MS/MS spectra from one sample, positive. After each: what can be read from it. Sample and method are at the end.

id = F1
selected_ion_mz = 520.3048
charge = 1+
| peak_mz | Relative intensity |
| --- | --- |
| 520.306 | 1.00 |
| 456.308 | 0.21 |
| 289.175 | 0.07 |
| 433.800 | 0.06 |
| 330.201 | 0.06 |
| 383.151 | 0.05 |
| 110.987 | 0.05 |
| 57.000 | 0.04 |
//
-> The ion is C27H47NNaO5S+. This scan alone may not settle the call. Retention 4.3 min.

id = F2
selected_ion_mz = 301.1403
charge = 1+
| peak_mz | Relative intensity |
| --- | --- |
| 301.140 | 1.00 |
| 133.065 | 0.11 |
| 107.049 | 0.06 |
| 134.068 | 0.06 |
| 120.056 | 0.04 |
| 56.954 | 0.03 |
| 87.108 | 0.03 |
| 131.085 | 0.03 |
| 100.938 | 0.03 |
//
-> Ion formula probably C16H22NaO4+. This scan alone may not settle the call. Confidence 0.74. Retention 4.3 min.
Peak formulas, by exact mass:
m/z 301.140 C16H22NaO4+ (precursor)
m/z 133.065 C9H9O+
m/z 131.085 C10H11+
m/z 120.056 C8H8O+•
m/z 107.049 C7H7O+

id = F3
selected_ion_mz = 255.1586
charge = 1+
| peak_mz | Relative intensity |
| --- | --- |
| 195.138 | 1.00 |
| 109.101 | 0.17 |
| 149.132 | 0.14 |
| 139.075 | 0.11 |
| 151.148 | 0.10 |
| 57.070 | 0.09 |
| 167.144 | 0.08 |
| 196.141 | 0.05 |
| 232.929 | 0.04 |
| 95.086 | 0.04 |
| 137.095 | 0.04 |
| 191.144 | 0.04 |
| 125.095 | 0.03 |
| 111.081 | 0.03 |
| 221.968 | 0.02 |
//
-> C14H23O4+; most likely C14H22O4 as [M+H]+. No structure assigned. Confidence 0.90. Retention 4.8 min.
Peak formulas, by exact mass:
m/z 195.138 C12H19O2+ (loss of C2H4O2)
m/z 151.148 C11H19+
m/z 149.132 C11H17+
m/z 139.075 C8H11O2+
m/z 109.101 C8H13+
m/z 57.070 C4H9+

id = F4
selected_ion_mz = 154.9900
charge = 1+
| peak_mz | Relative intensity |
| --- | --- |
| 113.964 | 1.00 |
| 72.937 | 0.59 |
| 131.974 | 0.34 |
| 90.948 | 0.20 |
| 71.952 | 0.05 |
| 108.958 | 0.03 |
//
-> Likely inorganic or metal-containing ion. Confidence 0.80. Retention 4.6 min.

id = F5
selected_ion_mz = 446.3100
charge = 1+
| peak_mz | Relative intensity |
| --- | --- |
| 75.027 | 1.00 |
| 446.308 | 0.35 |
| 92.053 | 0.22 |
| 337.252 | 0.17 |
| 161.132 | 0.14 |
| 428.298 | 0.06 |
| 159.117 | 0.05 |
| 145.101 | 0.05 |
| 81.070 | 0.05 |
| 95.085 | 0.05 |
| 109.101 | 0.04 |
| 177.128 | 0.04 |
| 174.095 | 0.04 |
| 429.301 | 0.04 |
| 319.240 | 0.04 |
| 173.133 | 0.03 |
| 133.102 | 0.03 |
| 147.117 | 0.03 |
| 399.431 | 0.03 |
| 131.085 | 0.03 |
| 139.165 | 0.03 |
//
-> Ion formula probably C27H44NO2S+. Confidence 0.72. Retention 4.8 min.
Peak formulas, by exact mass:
m/z 446.308 C27H44NO2S+ (precursor)
m/z 428.298 C27H42NOS+ (loss of H2O)
m/z 337.252 C24H33O+
m/z 177.128 C12H17O+
m/z 174.095 C8H16NOS+
m/z 161.132 C12H17+
m/z 159.117 C12H15+
m/z 145.101 C11H13+
m/z 109.101 C8H13+
m/z 95.085 C7H11+
m/z 92.053 C3H10NS+
m/z 81.070 C6H9+
m/z 75.027 C3H7S+
Possible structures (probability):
CSCCNC(=O)CCC(C)C1CCC2C3C(O)C(O)C4CC(O)CCC4(C)C3CCC12C as [M+H-2H2O]+, p=17%
CSCCNC(=O)CCC(C)C1CCC2C3C(O)CC4CC(=O)CCC4(C)C3CCC12C as [M+H-H2O]+ (in silico), p=6%
other, p=77%

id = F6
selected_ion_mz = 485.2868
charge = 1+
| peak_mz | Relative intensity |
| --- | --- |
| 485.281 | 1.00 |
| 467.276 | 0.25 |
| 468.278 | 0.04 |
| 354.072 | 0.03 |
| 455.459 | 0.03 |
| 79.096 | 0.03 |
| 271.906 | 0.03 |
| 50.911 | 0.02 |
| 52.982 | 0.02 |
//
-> Precursor loses H2O to 467.276. Candidate ion formulas, none certain: C22H46O9P+ 0.54; C27H42NaO6+ 0.11. The first would be C22H45O9P as [M+H]+. Retention 4.7 min.

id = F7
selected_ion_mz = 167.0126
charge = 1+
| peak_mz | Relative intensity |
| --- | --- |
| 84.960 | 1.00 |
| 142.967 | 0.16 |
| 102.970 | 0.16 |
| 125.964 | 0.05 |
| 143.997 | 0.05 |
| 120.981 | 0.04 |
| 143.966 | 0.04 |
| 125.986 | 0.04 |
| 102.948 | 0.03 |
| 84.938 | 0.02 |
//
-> Likely inorganic or metal-containing ion. Confidence 0.80. Retention 4.7 min.

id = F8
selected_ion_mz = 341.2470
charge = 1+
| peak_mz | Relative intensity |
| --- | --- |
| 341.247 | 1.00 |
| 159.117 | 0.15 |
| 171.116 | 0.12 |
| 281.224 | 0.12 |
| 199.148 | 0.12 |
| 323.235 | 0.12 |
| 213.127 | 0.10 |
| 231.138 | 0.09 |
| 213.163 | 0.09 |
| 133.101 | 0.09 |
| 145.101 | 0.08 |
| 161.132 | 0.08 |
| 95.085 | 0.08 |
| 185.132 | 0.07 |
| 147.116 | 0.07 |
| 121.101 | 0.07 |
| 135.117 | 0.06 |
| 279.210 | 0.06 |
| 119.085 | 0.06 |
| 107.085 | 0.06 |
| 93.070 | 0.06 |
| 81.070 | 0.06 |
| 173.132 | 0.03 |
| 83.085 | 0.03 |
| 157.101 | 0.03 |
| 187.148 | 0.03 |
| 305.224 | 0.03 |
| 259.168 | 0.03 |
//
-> C23H33O2+; most likely C23H36O4 as [M+H-2H2O]+. No structure assigned. Confidence 0.84. Retention 4.6 min.
Peak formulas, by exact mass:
m/z 341.247 C23H33O2+ (precursor)
m/z 323.235 C23H31O+ (loss of H2O)
m/z 279.210 C21H27+ (loss of C2H6O2)
m/z 259.168 C17H23O2+ (loss of C6H10)
m/z 231.138 C15H19O2+
m/z 213.163 C16H21+
m/z 213.127 C15H17O+
m/z 199.148 C15H19+
m/z 187.148 C14H19+
m/z 185.132 C14H17+
m/z 173.132 C13H17+
m/z 171.116 C13H15+
m/z 161.132 C12H17+
m/z 159.117 C12H15+
m/z 157.101 C12H13+
m/z 147.116 C11H15+
m/z 145.101 C11H13+
m/z 135.117 C10H15+
m/z 133.101 C10H13+
m/z 121.101 C9H13+
m/z 119.085 C9H11+
m/z 107.085 C8H11+
m/z 95.085 C7H11+
m/z 93.070 C7H9+
m/z 83.085 C6H11+
m/z 81.070 C6H9+
Possible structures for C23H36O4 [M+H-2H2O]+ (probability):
CC(CC(=O)O)C1CCC2C3C=CC4CC(O)CCC4(C)C3CC(O)C12C, p=8%
CC(CC(=O)O)C1C=CC2C3C(O)CC4CC(O)CCC4(C)C3CCC12C (in silico), p=3%
other, p=89%

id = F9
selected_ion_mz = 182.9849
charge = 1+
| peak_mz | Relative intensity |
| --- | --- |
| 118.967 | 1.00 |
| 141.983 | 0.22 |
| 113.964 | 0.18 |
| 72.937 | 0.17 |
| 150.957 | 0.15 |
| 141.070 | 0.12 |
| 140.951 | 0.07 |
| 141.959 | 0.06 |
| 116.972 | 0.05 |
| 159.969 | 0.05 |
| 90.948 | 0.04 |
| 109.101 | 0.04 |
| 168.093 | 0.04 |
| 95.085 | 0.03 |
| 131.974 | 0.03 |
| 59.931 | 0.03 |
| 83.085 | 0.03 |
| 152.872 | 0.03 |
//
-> Likely inorganic or metal-containing ion. Confidence 0.80. Retention 4.8 min.

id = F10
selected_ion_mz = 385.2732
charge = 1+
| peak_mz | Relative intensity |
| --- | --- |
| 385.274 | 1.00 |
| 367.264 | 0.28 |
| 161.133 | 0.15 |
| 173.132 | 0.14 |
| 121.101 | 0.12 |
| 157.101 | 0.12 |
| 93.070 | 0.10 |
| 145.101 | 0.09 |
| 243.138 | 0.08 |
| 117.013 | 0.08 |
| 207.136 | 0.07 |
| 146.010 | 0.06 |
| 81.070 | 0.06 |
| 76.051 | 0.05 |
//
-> The ion is C25H37O3+. Class: Steroids and steroid derivatives. Confidence 0.96. Retention 4.7 min.
Peak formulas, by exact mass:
m/z 385.274 C25H37O3+ (precursor)
m/z 243.138 C16H19O2+
m/z 173.132 C13H17+
m/z 161.133 C12H17+
m/z 157.101 C12H13+
m/z 145.101 C11H13+
m/z 121.101 C9H13+
m/z 93.070 C7H9+
m/z 81.070 C6H9+
Possible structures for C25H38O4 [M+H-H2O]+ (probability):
5beta-Cholanic acid 3,7-dione methyl ester, COC(=O)CCC(C)C1CCC2C3C(=O)CC4CC(=O)CCC4(C)C3CCC12C, p=5%
Methyl 3,6-dioxo-5beta-cholan-24-oate, COC(=O)CCC(C)C1CCC2C3CC(=O)C4CC(=O)CCC4(C)C3CCC12C, p=3%
CC=C1C(=O)C2C3CCC(CCCC(=O)O)C3(C)CCC2C2(C)CCC(O)CC12, p=3%
other, p=89%

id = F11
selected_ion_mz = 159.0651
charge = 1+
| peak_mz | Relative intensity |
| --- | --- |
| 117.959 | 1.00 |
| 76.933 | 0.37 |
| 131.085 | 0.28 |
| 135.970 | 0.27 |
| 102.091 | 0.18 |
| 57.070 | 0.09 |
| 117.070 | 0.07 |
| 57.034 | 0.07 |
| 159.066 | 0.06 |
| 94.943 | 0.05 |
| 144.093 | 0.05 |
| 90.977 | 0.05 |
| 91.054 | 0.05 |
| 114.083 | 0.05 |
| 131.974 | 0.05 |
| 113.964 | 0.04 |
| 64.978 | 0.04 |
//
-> Likely inorganic or metal-containing ion. This scan alone may not settle the call. Confidence 0.78. Retention 4.8 min.

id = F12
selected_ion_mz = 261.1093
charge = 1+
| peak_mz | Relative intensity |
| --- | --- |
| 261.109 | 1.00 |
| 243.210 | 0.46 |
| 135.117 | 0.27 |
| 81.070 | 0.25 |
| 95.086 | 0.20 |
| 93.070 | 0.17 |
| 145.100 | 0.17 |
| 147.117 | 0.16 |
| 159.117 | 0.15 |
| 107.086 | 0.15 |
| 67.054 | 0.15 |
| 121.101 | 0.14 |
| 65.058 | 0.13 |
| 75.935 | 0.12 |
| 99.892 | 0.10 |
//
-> C13H18NaO4+; most likely C13H18O4 as [M+Na]+. No structure assigned. This scan alone may not settle the call. Confidence 0.71. Retention 4.4 min.
Peak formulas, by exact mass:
m/z 261.109 C13H18NaO4+ (precursor)
m/z 159.117 C12H15+
m/z 147.117 C11H15+
m/z 145.100 C11H13+
m/z 135.117 C10H15+
m/z 121.101 C9H13+
m/z 107.086 C8H11+
m/z 95.086 C7H11+
m/z 93.070 C7H9+
m/z 81.070 C6H9+
m/z 67.054 C5H7+

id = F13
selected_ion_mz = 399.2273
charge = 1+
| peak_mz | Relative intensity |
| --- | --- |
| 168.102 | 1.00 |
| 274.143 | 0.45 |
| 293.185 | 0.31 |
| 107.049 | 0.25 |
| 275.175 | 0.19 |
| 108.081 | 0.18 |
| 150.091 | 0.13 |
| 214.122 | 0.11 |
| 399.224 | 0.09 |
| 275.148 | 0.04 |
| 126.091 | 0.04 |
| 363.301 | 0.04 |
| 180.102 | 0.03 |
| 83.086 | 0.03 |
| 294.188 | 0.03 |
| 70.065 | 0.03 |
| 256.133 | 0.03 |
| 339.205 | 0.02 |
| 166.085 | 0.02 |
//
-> C23H31N2O4+; most likely C23H30N2O4 as [M+H]+. No structure assigned. Confidence 0.84. Retention 4.6 min.
Peak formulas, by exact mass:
m/z 399.224 C23H31N2O4+ (precursor)
m/z 293.185 C16H25N2O3+
m/z 275.175 C16H23N2O2+
m/z 274.143 C16H20NO3+
m/z 214.122 C14H16NO+
m/z 168.102 C9H14NO2+
m/z 150.091 C9H12NO+
m/z 108.081 C7H10N+
m/z 107.049 C7H7O+

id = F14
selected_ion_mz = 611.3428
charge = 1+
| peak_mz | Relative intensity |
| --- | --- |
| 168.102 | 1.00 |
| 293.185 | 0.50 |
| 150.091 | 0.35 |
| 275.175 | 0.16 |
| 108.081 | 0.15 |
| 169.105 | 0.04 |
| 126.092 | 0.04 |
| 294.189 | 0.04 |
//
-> Ion formula probably C33H47N4O7+. This scan alone may not settle the call. Confidence 0.83. Retention 4.5 min.
Peak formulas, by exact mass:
m/z 293.185 C16H25N2O3+
m/z 275.175 C16H23N2O2+
m/z 168.102 C9H14NO2+
m/z 150.091 C9H12NO+
m/z 108.081 C7H10N+

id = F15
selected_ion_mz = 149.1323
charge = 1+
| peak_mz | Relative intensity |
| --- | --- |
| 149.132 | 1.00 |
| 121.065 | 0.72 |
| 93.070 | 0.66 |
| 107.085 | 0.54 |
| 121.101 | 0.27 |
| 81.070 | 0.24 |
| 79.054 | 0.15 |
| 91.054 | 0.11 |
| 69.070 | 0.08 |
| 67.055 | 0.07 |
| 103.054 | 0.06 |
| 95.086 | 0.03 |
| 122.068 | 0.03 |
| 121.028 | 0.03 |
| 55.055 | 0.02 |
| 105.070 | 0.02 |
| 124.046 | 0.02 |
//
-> The ion is C11H17+. Confidence 1.00. Retention 4.4 min.
Peak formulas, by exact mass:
m/z 149.132 C11H17+ (precursor)
m/z 121.101 C9H13+ (loss of C2H4)
m/z 107.085 C8H11+ (loss of C3H6)
m/z 95.086 C7H11+ (loss of C4H6)
m/z 93.070 C7H9+ (loss of C4H8)
m/z 91.054 C7H7+ (loss of C4H10)
m/z 81.070 C6H9+ (loss of C5H8)
m/z 79.054 C6H7+ (loss of C5H10)
m/z 69.070 C5H9+ (loss of C6H8)
m/z 67.055 C5H7+ (loss of C6H10)

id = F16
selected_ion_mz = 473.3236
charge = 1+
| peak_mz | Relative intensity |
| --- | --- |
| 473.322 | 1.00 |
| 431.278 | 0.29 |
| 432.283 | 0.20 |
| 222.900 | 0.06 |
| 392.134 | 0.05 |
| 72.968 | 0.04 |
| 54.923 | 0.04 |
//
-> Ion formula probably C27H46NaO5+. Confidence 0.55. Retention 4.7 min.
Peak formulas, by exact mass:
m/z 473.322 C27H46NaO5+ (precursor)
m/z 432.283 C24H41NaO5+•
m/z 431.278 C24H40NaO5+ (loss of C3H6)
Possible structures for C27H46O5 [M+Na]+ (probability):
CC(C)OC(=O)CCC(C)C1CCC2C3C(O)CC4CC(O)CCC4(C)C3CC(O)C12C, p=39%
other, p=61%

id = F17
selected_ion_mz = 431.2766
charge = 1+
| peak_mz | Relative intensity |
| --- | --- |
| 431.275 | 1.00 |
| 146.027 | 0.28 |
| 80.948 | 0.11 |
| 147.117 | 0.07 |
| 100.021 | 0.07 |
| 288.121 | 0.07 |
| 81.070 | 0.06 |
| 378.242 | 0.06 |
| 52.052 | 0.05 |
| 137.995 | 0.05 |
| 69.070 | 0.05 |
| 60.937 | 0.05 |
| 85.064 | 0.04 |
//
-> Ion formula probably C24H40NaO5+. This scan alone may not settle the call. Retention 4.3 min.

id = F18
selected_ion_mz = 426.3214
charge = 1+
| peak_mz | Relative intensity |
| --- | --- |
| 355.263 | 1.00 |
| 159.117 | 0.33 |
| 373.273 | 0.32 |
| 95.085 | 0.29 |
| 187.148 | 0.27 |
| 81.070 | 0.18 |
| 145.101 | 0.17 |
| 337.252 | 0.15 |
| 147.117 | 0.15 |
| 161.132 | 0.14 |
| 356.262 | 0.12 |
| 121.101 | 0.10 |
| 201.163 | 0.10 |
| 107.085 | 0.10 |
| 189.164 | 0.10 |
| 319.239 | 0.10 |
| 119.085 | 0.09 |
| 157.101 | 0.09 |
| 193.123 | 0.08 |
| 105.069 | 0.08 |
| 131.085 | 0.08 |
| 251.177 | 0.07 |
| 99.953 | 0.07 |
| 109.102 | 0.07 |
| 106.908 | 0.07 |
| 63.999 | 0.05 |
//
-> Tentatively Muricholic acid, CC(CCC(=O)O)C1CCC2C3C(O)C(O)C4CC(O)CCC4(C)C3CCC12C (C24H40O5, [M+NH4]+). Confidence 0.70. Retention 4.5 min.
Peak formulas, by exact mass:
m/z 373.273 C24H37O3+ (loss of 2 H2O + NH3)
m/z 355.263 C24H35O2+ (loss of H9NO3)
m/z 337.252 C24H33O+ (loss of H11NO4)
m/z 201.163 C15H21+
m/z 193.123 C12H17O2+
m/z 189.164 C14H21+
m/z 187.148 C14H19+
m/z 161.132 C12H17+
m/z 159.117 C12H15+
m/z 157.101 C12H13+
m/z 147.117 C11H15+
m/z 145.101 C11H13+
m/z 131.085 C10H11+
m/z 121.101 C9H13+
m/z 119.085 C9H11+
m/z 109.102 C8H13+
m/z 107.085 C8H11+
m/z 105.069 C8H9+
m/z 95.085 C7H11+
m/z 81.070 C6H9+
Possible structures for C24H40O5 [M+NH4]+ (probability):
Muricholic acid, CC(CCC(=O)O)C1CCC2C3C(O)C(O)C4CC(O)CCC4(C)C3CCC12C, p=70%
CC(CCC(=O)O)C1CCC2C3C(O)CC4CC(O)CCC4(C)C3C(O)CC12C, p=5%
other, p=25%

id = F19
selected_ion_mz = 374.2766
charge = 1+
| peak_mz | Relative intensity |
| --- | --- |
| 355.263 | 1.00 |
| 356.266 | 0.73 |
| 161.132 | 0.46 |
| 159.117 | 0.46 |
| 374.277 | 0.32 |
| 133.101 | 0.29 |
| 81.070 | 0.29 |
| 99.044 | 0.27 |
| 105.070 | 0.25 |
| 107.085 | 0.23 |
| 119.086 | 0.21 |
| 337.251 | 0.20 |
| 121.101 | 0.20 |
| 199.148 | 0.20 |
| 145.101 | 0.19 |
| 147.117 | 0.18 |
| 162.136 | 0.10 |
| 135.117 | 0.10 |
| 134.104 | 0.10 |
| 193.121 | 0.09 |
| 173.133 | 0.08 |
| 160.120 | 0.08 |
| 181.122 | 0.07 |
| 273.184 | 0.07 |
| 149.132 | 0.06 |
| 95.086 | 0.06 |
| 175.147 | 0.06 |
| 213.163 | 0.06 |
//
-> The ion is C24H37O3+. What was isolated is the M+1 isotope of that ion. Confidence 0.97. Retention 4.3 min.

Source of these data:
Organism or sample type: Rattus norvegicus
Instrument: Q Exactive
Preparation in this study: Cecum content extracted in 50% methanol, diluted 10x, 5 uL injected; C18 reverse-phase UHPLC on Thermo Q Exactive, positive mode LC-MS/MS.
Setting: site NY
Material: cecum
Method: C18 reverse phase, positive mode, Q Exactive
Extract: 50% MeOH
Dataset: CMI - SEED - Cecum Metabolomics
Keywords: rat, cecum, SEED, CMI
